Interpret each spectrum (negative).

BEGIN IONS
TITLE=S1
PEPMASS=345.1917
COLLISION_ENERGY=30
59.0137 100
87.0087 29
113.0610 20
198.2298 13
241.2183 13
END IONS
Tentative composition C17H29O7-. The spectrum may be mixed. Retention time: 288 s.
Assigned peaks: m/z 113.0610 C6H9O2- | m/z 87.0087 C3H3O3- | m/z 59.0137 C2H3O2-

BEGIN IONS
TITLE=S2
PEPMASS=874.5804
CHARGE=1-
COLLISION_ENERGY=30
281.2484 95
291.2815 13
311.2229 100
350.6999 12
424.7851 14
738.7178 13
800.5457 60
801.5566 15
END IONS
Tentatively the lipid PC 36:3;O2 (C44H82NO10P, [M+CH3COO]-). Retention time: 289 s.
Assigned peaks: m/z 800.5457 C43H79NO10P- (loss of C3H6O2) | m/z 311.2229 C18H31O4- | m/z 281.2484 C18H33O2-

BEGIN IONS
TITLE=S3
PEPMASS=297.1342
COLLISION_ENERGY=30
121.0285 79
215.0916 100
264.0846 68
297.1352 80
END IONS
Tentative composition C15H21O6-. This scan alone may not settle the call. The spectrum may be mixed. Retention time: 288 s.

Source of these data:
Species: Caenorhabditis elegans
Mass spectrometer: Thermo Orbitrap ID-X Tribrid
Sample: genotype: osm-8(dr170) mutant; time: day 1 adult; material: whole worms (day 1 adults); medium: NGM plates with OP50, 51 mM NaCl; method: negative mode lipidomics, C18; chromatography: Reversed phase; Thermo Accucore Vanquish C18+ UHPLC (100 x 2.1mm, 1.5um)
Data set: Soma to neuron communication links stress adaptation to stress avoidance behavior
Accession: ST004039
